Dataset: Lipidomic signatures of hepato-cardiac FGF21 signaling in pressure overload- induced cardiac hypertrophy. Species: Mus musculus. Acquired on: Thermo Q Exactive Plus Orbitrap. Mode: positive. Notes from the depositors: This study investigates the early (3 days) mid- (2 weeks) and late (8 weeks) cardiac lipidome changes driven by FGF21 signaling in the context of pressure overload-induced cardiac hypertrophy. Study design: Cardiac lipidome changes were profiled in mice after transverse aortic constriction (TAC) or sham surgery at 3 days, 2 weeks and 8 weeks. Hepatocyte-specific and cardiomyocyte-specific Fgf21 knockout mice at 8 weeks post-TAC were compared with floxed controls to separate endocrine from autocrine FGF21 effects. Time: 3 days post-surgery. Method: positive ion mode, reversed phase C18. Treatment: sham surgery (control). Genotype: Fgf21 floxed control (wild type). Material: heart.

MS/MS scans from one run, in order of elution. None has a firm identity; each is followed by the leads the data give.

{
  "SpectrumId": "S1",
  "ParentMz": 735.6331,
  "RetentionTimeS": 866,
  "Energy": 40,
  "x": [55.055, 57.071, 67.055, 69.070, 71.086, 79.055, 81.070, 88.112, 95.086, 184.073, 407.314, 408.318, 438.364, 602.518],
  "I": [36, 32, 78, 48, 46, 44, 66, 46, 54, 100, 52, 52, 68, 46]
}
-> Fragments with one fitting formula: 95.086 C7H11+, 81.070 C6H9+, 71.086 C5H11+, 69.070 C5H9+, 67.055 C5H7+. No confident formula. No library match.

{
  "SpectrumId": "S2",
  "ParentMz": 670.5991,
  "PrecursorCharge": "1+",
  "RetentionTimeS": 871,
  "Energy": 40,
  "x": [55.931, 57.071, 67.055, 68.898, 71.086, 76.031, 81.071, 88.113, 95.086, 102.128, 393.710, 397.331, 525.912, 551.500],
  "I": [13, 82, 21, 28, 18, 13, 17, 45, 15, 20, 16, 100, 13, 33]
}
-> Best ion formula, uncertain: C40H80NO6+.

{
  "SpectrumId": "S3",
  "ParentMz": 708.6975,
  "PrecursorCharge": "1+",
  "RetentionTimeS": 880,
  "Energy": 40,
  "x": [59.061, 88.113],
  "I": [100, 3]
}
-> Fragments with one fitting formula: 59.061 C2H7N2+. Ranked ion formulas (unconfirmed): C44H90N3O3+, score 0.10. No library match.

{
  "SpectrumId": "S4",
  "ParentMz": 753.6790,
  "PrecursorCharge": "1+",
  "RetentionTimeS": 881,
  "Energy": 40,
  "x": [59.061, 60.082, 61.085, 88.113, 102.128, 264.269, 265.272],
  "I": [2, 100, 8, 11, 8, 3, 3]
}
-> Best ion formula, uncertain: C46H90NO6+. The selected precursor is its M+1 isotope peak. The spectrum may be mixed.

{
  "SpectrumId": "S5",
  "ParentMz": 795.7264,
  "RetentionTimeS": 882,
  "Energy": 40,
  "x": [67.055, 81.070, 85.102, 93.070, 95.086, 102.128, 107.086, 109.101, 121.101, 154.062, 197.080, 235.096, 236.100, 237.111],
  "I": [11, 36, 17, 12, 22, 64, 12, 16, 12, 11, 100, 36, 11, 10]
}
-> Fragments with one fitting formula: 109.101 C8H13+, 102.128 C6H16N+, 95.086 C7H11+, 85.102 C6H13+, 81.070 C6H9+. No confident formula. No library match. The spectrum may be mixed.

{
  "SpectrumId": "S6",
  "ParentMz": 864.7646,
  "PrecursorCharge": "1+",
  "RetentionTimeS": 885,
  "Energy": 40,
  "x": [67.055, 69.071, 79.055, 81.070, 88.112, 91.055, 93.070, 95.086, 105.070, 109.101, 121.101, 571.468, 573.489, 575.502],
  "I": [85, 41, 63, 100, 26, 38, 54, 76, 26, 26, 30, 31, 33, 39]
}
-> Best ion formula, uncertain: C53H102NO7+.

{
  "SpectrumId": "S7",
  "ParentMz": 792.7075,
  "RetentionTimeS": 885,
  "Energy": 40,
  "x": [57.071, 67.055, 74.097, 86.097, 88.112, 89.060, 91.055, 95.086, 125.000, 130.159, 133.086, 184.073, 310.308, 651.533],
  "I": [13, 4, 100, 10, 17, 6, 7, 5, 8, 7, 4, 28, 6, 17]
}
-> Best ion formula, uncertain: C49H94NO6+.

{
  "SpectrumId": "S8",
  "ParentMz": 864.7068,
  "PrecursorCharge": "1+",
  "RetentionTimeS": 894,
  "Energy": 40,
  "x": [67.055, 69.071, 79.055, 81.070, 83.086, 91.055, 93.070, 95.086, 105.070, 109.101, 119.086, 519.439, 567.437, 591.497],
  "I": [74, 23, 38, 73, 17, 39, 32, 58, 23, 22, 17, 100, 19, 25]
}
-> Ion formula C55H94NO6+; adduct and structure open. Class: Glycerolipids.

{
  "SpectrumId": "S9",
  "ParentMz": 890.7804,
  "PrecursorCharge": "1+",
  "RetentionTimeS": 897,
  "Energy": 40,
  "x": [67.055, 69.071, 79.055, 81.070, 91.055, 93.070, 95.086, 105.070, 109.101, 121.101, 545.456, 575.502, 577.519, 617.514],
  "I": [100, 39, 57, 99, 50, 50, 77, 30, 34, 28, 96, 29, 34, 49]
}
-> Ion C55H104NO7+, likely [M+NH4]+ of C55H100O7; structure open. Class: Glycerolipids.

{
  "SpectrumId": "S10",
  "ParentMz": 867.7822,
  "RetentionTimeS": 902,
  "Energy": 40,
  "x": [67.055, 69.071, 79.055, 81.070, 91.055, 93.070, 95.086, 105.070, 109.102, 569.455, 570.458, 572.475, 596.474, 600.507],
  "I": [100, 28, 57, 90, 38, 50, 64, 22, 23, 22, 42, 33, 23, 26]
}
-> Best ion formula, uncertain: C53H104NO7+. The spectrum may be mixed.

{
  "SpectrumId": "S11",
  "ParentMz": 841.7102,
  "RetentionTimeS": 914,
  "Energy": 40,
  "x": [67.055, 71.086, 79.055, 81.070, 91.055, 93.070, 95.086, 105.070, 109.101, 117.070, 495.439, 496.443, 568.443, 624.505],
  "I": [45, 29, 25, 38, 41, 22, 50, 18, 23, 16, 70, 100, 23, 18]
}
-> Ion formula C53H94NO6+; adduct and structure open. The selected precursor is its M+1 isotope peak.

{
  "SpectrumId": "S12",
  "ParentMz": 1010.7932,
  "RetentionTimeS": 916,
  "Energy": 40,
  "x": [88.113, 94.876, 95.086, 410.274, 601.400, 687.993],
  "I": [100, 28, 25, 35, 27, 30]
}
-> Fragments with one fitting formula: 95.086 C7H11+, 88.113 C5H14N+. No confident formula. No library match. The spectrum may be mixed.

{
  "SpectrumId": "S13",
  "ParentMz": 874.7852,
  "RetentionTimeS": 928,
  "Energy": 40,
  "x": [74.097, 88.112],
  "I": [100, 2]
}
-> Best ion formula, uncertain: C55H104NO6+.

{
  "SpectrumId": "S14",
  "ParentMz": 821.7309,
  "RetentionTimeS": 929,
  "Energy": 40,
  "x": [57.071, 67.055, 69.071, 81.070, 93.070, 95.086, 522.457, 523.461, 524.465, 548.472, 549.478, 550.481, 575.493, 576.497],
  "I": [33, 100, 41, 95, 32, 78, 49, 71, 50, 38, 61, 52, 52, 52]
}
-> Best ion formula, uncertain: C50H97N2O6+. Another ion of the same compound would help confirm this. The spectrum may be mixed.

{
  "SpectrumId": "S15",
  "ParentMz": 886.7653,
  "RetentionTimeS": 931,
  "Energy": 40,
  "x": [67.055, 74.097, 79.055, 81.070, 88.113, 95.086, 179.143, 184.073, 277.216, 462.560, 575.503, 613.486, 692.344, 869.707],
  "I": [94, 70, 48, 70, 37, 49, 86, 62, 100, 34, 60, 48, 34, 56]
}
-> Fragments with one fitting formula: 95.086 C7H11+, 81.070 C6H9+, 79.055 C6H7+, 74.097 C4H12N+, 67.055 C5H7+. No confident formula. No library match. The spectrum may be mixed.

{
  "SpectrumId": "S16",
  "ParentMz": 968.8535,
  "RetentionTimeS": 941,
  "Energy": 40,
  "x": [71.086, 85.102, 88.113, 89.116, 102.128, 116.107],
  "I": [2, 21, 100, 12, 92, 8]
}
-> Best ion formula, uncertain: C62H112NO6+. The selected precursor is its M+2 isotope peak.

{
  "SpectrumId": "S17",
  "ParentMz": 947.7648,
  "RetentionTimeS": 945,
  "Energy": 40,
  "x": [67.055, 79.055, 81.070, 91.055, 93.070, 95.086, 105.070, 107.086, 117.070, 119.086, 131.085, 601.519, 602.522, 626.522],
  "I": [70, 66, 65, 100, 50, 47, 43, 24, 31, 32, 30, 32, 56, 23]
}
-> Fragments with one fitting formula: 93.070 C7H9+, 91.055 C7H7+, 81.070 C6H9+, 79.055 C6H7+, 67.055 C5H7+. No confident formula. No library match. The spectrum may be mixed.

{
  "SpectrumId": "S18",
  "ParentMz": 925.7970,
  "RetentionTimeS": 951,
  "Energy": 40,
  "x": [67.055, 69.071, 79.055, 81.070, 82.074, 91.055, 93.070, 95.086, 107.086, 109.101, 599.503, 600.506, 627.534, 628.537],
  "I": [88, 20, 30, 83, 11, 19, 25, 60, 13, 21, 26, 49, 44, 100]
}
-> Fragments with one fitting formula: 95.086 C7H11+, 93.070 C7H9+, 81.070 C6H9+, 79.055 C6H7+, 67.055 C5H7+. No confident formula. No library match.

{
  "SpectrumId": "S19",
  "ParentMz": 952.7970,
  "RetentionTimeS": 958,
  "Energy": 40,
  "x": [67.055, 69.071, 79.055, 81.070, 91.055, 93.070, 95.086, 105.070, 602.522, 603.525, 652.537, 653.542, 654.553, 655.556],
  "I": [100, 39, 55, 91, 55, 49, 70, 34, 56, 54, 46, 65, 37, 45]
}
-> Best ion formula, uncertain: C60H106NO7+. Another ion of the same compound would help confirm this. The spectrum may be mixed.

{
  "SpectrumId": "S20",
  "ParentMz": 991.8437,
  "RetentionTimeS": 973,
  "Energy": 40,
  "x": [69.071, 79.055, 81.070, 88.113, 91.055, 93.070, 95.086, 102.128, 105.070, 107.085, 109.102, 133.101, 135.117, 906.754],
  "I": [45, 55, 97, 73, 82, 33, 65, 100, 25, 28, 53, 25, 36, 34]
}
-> Fragments with one fitting formula: 102.128 C6H16N+, 95.086 C7H11+, 91.055 C7H7+, 88.113 C5H14N+, 81.070 C6H9+. No confident formula. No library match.

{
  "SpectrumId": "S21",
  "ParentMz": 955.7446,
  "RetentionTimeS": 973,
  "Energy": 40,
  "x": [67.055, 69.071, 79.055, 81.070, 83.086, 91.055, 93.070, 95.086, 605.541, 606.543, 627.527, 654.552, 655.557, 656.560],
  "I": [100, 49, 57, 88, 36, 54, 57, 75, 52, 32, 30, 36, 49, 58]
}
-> Best ion formula, uncertain: C61H104KO5+. The spectrum may be mixed.

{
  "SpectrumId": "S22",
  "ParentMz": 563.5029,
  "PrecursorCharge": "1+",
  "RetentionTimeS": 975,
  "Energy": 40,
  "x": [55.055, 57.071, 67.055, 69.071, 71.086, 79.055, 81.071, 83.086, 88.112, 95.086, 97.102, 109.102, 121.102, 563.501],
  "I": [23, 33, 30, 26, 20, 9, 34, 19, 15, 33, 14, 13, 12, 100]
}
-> Fragments with one fitting formula: 95.086 C7H11+, 81.071 C6H9+, 69.071 C5H9+, 67.055 C5H7+, 57.071 C4H9+. No confident formula. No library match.

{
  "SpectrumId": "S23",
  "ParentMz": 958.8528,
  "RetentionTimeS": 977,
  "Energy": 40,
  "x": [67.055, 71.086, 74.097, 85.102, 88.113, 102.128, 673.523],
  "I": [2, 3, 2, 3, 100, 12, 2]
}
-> Fragments with one fitting formula: 102.128 C6H16N+, 88.113 C5H14N+. No confident formula. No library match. The spectrum may be mixed.

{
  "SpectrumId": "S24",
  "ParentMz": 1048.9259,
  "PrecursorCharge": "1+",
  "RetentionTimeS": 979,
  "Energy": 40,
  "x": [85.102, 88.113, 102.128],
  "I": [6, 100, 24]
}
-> Fragments with one fitting formula: 102.128 C6H16N+, 88.113 C5H14N+, 85.102 C6H13+. No confident formula. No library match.

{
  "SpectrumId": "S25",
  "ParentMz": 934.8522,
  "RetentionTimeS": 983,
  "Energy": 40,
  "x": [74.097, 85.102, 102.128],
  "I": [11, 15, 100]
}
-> Fragments with one fitting formula: 102.128 C6H16N+, 85.102 C6H13+, 74.097 C4H12N+. No confident formula. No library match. The spectrum may be mixed.

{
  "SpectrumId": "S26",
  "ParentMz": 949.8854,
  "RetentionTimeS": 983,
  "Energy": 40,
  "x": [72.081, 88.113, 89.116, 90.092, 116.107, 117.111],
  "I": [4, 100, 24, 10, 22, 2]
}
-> Best ion formula, uncertain: C59H117N2O6+. Another ion of the same compound would help confirm this. The spectrum may be mixed.

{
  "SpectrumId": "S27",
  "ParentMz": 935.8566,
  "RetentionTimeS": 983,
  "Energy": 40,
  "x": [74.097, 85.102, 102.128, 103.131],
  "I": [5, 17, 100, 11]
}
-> Fragments with one fitting formula: 102.128 C6H16N+, 85.102 C6H13+, 74.097 C4H12N+. No confident formula. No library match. The spectrum may be mixed.

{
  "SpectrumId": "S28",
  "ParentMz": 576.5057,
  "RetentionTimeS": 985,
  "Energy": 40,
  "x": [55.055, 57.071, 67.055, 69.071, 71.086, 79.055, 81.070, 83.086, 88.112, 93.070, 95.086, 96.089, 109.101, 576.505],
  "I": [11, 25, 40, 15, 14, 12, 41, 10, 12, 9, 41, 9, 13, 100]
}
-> Fragments with one fitting formula: 95.086 C7H11+, 81.070 C6H9+, 69.071 C5H9+, 67.055 C5H7+, 57.071 C4H9+. No confident formula. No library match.

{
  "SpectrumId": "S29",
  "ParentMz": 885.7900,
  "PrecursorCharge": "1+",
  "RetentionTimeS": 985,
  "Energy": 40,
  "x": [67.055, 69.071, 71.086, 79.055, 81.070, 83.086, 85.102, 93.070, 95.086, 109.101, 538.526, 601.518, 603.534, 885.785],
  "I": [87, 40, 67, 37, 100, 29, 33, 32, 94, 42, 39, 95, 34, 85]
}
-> Fragments with one fitting formula: 109.101 C8H13+, 95.086 C7H11+, 81.070 C6H9+, 71.086 C5H11+, 67.055 C5H7+. No confident formula. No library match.
